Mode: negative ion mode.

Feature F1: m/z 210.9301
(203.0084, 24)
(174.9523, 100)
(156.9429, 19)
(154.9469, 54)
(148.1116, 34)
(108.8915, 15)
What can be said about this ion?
Likely inorganic or metal-containing ion. Confidence 0.80. Eluted at 6.5 min. Collision energy 30.

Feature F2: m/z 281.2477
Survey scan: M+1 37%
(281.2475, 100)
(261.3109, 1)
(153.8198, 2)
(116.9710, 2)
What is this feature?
Ion formula probably C18H33O2-. This scan alone may not settle the call. Eluted at 6.5 min. Collision energy 30.

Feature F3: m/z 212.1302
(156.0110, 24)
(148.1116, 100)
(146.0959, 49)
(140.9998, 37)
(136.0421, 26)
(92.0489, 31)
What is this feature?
Losses from the precursor: CH2O2 + H2O to 148.1116. The spectrum may be mixed. Eluted at 6.5 min. Collision energy 30.

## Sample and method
Organism or sample type: Homo sapiens
MS platform: Thermo Q Exactive Plus Orbitrap
Material: jejunum lumen supernatant
Time: time point 20
Method: CSH, negative mode
Sample metadata: factor: Time point 20
Dataset: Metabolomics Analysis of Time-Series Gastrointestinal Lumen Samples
